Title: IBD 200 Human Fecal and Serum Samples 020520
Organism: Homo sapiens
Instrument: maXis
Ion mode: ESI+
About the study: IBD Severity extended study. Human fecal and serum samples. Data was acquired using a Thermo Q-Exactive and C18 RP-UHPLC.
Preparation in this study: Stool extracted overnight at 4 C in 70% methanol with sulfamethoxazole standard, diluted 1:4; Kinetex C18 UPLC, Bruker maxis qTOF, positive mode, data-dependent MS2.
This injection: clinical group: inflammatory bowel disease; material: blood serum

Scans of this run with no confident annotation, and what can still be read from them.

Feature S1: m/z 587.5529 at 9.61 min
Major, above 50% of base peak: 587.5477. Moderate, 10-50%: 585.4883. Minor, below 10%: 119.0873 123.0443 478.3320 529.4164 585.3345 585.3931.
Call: Best ion formula, uncertain: C36H72N2NaO2+. This ion alone may not settle the call.

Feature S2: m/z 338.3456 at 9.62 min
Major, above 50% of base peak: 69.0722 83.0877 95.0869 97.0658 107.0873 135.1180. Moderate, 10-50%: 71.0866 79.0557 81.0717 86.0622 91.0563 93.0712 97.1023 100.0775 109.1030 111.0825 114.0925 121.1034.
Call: Ion C22H44NO+, likely [M+H]+ of C22H43NO; structure open. Much of the strong signal is not assigned to this ion.

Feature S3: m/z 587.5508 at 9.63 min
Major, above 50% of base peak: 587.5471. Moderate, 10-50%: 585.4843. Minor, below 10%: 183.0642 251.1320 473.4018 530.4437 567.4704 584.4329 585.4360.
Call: Best ion formula, uncertain: C36H72N2NaO2+. This ion alone may not settle the call.

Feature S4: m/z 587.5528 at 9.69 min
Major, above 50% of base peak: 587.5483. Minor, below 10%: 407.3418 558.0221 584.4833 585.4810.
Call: The ion is C36H72N2NaO2+. This ion alone may not settle the call.

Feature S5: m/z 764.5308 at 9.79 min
Major, above 50% of base peak: 184.0751 [C12H10NO+] 627.5325 [C41H71O4+ loss of C2H4NO4P]. Moderate, 10-50%: 185.0786 341.3060 [C21H41O3+] 628.5357. Minor, below 10%: 330.2812 623.4974.
Call: Best ion formula, uncertain: C43H75NO8P+. Class: Glycerophospholipids.

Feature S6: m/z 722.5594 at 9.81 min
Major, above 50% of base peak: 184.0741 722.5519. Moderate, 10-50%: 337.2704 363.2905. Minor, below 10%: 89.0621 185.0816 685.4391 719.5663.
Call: Ranked ion formulas (unconfirmed): C40H77NNaO8+, score 0.11.

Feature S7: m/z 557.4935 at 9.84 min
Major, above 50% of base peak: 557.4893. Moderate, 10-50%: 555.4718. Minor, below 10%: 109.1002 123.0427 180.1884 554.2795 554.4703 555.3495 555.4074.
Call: Ranked ion formulas (unconfirmed): C32H65N2O5+, score 0.15.

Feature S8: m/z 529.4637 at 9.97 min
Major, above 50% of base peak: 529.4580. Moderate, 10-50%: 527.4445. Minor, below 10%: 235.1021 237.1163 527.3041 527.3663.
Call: Ranked ion formulas (unconfirmed): C35H61O3+, score 0.31.

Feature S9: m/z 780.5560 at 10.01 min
Major, above 50% of base peak: 184.0749 [C12H10NO+]. Moderate, 10-50%: 146.9836 [C4H4O4P+] 597.4835 598.4881 721.4755 [C39H71NaO8P+ loss of C3H9N] 722.4789 780.5475 [C42H80NNaO8P+ (precursor)]. Minor, below 10%: 86.0982 185.0778 385.2720 575.5017.
Call: Best ion formula, uncertain: C42H80NNaO8P+. Class: Glycerophospholipids.

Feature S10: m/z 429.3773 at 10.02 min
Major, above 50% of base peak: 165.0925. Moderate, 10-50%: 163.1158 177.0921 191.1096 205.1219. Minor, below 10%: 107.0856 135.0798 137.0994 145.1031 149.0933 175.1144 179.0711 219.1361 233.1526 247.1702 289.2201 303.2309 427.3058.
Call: The ion is C29H49O2+. This scan alone may not settle the call.

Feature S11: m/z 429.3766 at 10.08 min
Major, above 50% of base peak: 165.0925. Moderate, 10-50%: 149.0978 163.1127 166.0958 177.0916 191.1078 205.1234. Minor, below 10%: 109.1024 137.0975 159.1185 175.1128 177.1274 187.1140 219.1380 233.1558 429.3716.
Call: The ion is C29H49O2+. This scan alone may not settle the call.

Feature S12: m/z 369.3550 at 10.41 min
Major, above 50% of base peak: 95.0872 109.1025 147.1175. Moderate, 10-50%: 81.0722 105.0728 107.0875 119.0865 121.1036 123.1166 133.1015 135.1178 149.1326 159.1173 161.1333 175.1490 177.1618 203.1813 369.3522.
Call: The ion is C27H45+. This scan alone may not settle the call.

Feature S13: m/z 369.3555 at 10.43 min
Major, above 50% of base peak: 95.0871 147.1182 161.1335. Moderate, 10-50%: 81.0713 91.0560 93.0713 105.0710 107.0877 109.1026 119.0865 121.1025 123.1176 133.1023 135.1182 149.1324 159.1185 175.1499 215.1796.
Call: Best ion formula, uncertain: C27H45+. This scan alone may not settle the call.

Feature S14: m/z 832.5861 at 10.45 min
Major, above 50% of base peak: 184.0745 [C12H10NO+]. Moderate, 10-50%: 146.9820 [C2H5NaO4P+] 649.5092 650.5113 773.5096 [C43H75NaO8P+ loss of C3H9N] 774.5104 832.5754 [C46H84NNaO8P+ (precursor)]. Minor, below 10%: 86.0989 262.0518 651.5405 775.5026 776.5262 830.6680.
Call: Best ion formula, uncertain: C46H84NNaO8P+. Class: Glycerophospholipids.

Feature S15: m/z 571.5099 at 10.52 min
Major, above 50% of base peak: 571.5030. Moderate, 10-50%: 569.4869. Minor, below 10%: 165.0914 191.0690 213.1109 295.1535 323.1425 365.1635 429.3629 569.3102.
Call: Ranked ion formulas (unconfirmed): C33H67N2O5+, score 0.28.

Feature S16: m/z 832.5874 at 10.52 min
Major, above 50% of base peak: 649.5138 773.5037 [C43H75NaO8P+ loss of C3H9N] 832.5771 [C46H84NNaO8P+ (precursor)]. Moderate, 10-50%: 146.9834 [C4H4O4P+] 184.0737 627.5308 650.5197 774.5091 775.5110. Minor, below 10%: 86.0979 576.4390 647.5018 651.5241 652.5432 776.5497 780.5418 829.6534 830.5603.
Call: Best ion formula, uncertain: C46H84NNaO8P+.

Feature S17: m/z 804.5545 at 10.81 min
Major, above 50% of base peak: 184.0740 [C5H15NO4P+]. Moderate, 10-50%: 146.9818 625.5144. Minor, below 10%: 86.0961 [C5H12N+] 502.3355 603.5336 [C39H71O4+] 621.4854 623.5108 624.5015 649.5030 721.5034 743.4521 745.4885 749.5080 [C43H74O8P+ loss of C3H5N] 780.5419.
Call: Likely the lipid PC 38:7 (C46H78NO8P, [M+H]+). This scan alone may not settle the call.

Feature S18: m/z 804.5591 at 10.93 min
Major, above 50% of base peak: 184.0741 [C5H15NO4P+]. Moderate, 10-50%: 749.4998 [C42H72NO8P+•]. Minor, below 10%: 146.9826 621.4843 623.4868 625.4953 626.5120 721.4762 [C41H70O8P+ loss of C5H9N] 743.4715 745.4700 780.5392.
Call: Ion C46H79NO8P+, likely [M+H]+ of C46H78NO8P; structure open. Class: Glycerophospholipids.

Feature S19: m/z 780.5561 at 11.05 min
Major, above 50% of base peak: 146.9828 597.4822 721.4701. Moderate, 10-50%: 86.0976 184.0743 575.4990 [C35H68NaO4+] 576.5038 598.4830 599.4877 722.4760 723.4788. Minor, below 10%: 465.2360 [C23H39NaO6P+] 577.5079 724.4888 [C38H72NNaO8P+ loss of C4H8].
Call: The ion is C42H80NNaO8P+.

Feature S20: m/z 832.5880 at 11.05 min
Major, above 50% of base peak: 649.5095 832.5765 [C46H84NNaO8P+ (precursor)]. Moderate, 10-50%: 86.0980 146.9816 [C2H5NaO4P+] 627.5295 650.5185 651.5292 773.5018 774.5040 775.5102 [C42H75NNaO8P+•] 830.6414. Minor, below 10%: 184.0756 [C12H10NO+] 341.3039 [C21H41O3+] 548.3039 772.4896 780.5352 829.4176 830.5641.
Call: Best ion formula, uncertain: C46H84NNaO8P+.

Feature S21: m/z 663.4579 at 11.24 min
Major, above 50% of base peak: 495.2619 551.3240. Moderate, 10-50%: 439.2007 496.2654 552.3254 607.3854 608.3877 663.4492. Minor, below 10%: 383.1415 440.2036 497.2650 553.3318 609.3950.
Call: Best ion formula, uncertain: C42H64O4P+. This scan alone may not settle the call.

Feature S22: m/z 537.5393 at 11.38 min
Major, above 50% of base peak: 282.2781 [C18H36NO+]. Moderate, 10-50%: 281.2939 [C18H37N2+] 283.2828 299.3049 [C18H39N2O+]. Minor, below 10%: 123.0431 [C7H7O2+] 177.0893 179.1041 209.0785 365.1862.
Call: Likely N-[2-(hexadecanoylamino)ethyl]hexadecanamide, CCCCCCCCCCCCCCCC(=O)NCCNC(=O)CCCCCCCCCCCCCCC or a close isomer (C34H68N2O2, [M+H]+). Class: Fatty Acyls.
Candidates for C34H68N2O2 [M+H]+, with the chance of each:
- 70% N-[2-(hexadecanoylamino)ethyl]hexadecanamide, CCCCCCCCCCCCCCCC(=O)NCCNC(=O)CCCCCCCCCCCCCCC
- 30% something else

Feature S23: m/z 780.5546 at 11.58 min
Major, above 50% of base peak: 146.9821 [C2H5NaO4P+] 597.4787 721.4683. Moderate, 10-50%: 86.0972 [C5H12N+] 184.0746 [C12H10NO+] 575.4954 576.4998 598.4812 599.4958 722.4708 723.4796 [C38H71NNaO8P+•]. Minor, below 10%: 147.9870 577.5117 600.4941 [C36H67NNaO4+ loss of C6H13O4P] 724.4939.
Call: Ion C42H80NNaO8P+, likely [M+Na]+ of C42H80NO8P; structure open. Class: Glycerophospholipids.

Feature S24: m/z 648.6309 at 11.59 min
Major, above 50% of base peak: 264.2680 [C18H34N+]. Moderate, 10-50%: 252.2653 265.2739 282.2732. Minor, below 10%: 191.1794 [C14H23+] 208.0701 253.2675 266.2824 [C18H36N+] 283.2792 309.1281 311.1432 323.1488 335.1031 631.6260 645.4858.
Call: Tentatively the lipid Cer 42:2;O2 (C42H81NO3, [M+H]+).

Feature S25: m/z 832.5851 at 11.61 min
Major, above 50% of base peak: 649.5124 773.5005 774.5024 [C42H74NNaO8P+ loss of C4H10]. Moderate, 10-50%: 86.0968 [C5H12N+] 146.9814 [C2H5NaO4P+] 184.0725 650.5109 651.5153 652.5293 775.5140 [C42H75NNaO8P+•] 830.5526. Minor, below 10%: 341.3048 [C21H41O3+] 487.2055 629.5312 648.5037 776.5031 780.5612.
Call: Best ion formula, uncertain: C46H84NNaO8P+. This scan alone may not settle the call.
